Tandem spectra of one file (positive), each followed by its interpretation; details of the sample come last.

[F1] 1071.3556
115.0486 [66];
143.0810 [407] <C6H11N2O2+>;
160.0413 [401] <C6H10NO2S+>;
165.0626 [79];
218.0256 [61];
307.1032 [102];
324.1223 [67];
333.0914 [103];
350.1165 [999];
351.1092 [118];
352.1076 [78];
393.1454 [65];
394.1075 [277];
492.1924 [59];
501.1517 [62];
536.1824 [138];
537.1928 [59];
1041.1985 [59];
1067.5646 [160];
1067.6074 [162];
1068.5801 [234];
1069.5847 [97]
Call: Tentative composition C46H59N10O16S2+. A better scan would help confirm this. Retention time: 3.7 min.
Ranked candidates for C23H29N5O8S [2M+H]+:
- CCN1CCN(C(=O)NC(C(=O)NC(C(=O)O)C2NC(C(=O)O)C(C)(C)S2)c2ccccc2)C(=O)C1=O (0.30)
- other (0.70)

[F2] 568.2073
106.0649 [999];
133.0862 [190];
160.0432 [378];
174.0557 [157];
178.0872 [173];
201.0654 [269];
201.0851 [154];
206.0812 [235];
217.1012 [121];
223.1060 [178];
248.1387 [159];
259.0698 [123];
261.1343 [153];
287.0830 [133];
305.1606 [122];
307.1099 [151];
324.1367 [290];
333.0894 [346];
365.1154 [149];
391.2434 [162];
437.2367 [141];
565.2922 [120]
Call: By mass alone: 133.0862 C6H13O3+, 106.0649 C7H8N+. Retention time: 3.7 min.

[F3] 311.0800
92.0488 [99] <C6H6N+ (piece *c1ccc(N)cc1)>;
108.0438 [419] <C6H6NO+>;
127.0496 [44] <C5H7N2O2+>;
141.0532 [48] <C7H9O3+>;
154.0610 [119] <C6H8N3O2+ (piece *Nc1cc(OC)nc(OC)n1)>;
155.0678 [65];
156.0110 [271] <C6H6NO2S+ (piece *S(=O)(=O)c1ccc(N)cc1)>;
156.0764 [999] <C6H10N3O2+ (piece *Nc1cc(OC)nc(OC)n1)>;
157.0792 [74];
173.0589 [133];
218.0218 [100] <C6H8N3O4S+ (piece *S(=O)(=O)Nc1cc(OC)nc(OC)n1)>;
230.0788 [66];
245.1025 [116] <C12H13N4O2+>;
311.0799 [135] <C12H15N4O4S+ (precursor)>
Call: [M+H]+ of C12H14N4O4S, probably Sulfadimethoxine, COc1cc(NS(=O)(=O)c2ccc(N)cc2)nc(OC)n1. Class: Benzene and substituted derivatives. Retention time: 3.8 min.
Ranked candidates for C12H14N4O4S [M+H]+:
- Sulfadimethoxine, COc1cc(NS(=O)(=O)c2ccc(N)cc2)nc(OC)n1 (0.78)
- sulphamoprine, COc1cc(OC)nc(NS(=O)(=O)c2ccc(N)cc2)n1 (0.09)
- Sulfadoxine, COc1ncnc(NS(=O)(=O)c2ccc(N)cc2)c1OC (0.05)
- other (0.08)

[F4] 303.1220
159.0434 [466] <C10H7O2+>;
160.0463 [62];
177.0540 [370] <C10H9O3+>;
178.0580 [55];
195.0646 [51] <C10H11O4+>;
207.0645 [999] <C11H11O4+>;
208.0679 [121]
Call: [M+H-H2O]+ of C17H20O6; best candidate, uncertain: mycophenolic acid, COc1c(C)c2c(c(O)c1CC=C(C)CCC(=O)O)C(=O)OC2. Class: Isocoumarans. Retention time: 3.8 min.
Ranked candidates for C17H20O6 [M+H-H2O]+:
- mycophenolic acid, COc1c(C)c2c(c(O)c1CC=C(C)CCC(=O)O)C(=O)OC2 (0.55)
- COc1c(C)c2c(c(O)c1CC=C(C)CCC(=O)O)CC(=O)O2 (0.03)
- other (0.42)

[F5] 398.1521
172.0959 [85] <C8H14NO3+>;
210.0367 [186] <C13H8NS+ (piece *C1=Nc2ccccc2Sc2ccccc21)>;
221.1072 [335] <C15H13N2+>;
222.1103 [56];
247.1229 [74] <C17H15N2+>;
253.0785 [999] <C15H13N2S+>;
254.0812 [150];
279.0944 [274] <C17H15N2S+>;
280.0980 [40];
398.1520 [95] <C21H24N3O3S+ (precursor)>
Call: [M+H]+ of C21H23N3O3S, probably O=C(O)COCCN1CCN(C2=Nc3ccccc3Sc3ccccc32)CC1. Class: Benzothiazepines. Retention time: 3.8 min.
Ranked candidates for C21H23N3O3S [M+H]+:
- O=C(O)COCCN1CCN(C2=Nc3ccccc3Sc3ccccc32)CC1 (0.74)
- other (0.26)

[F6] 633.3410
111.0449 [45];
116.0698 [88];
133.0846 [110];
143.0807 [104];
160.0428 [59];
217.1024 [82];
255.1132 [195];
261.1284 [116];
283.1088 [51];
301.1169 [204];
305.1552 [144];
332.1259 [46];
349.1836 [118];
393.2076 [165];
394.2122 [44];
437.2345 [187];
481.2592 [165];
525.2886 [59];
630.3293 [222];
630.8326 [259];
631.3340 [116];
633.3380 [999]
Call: By mass alone: 143.0807 C6H11N2O2+, 116.0698 C5H10NO2+. Retention time: 3.9 min.

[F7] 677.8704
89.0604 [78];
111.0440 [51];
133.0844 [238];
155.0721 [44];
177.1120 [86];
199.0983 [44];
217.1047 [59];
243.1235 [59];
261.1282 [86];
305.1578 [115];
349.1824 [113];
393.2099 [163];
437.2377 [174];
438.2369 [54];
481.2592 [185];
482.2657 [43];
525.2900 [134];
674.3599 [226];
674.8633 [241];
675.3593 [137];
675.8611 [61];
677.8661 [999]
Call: By mass alone: 111.0440 C6H7O2+. Retention time: 4.0 min.

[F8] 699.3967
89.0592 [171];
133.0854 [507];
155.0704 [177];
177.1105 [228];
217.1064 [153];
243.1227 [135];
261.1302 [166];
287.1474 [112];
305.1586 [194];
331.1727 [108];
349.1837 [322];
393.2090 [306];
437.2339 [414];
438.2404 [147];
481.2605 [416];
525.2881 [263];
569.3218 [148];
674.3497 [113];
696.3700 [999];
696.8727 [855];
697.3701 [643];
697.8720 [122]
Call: By mass alone: 155.0704 C8H11O3+, 89.0592 C4H9O2+. Retention time: 4.0 min.

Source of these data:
Organism: Homo sapiens
MS platform: maXis
This injection: material: plasma
Dataset: S aureus infection biomarkers
MassIVE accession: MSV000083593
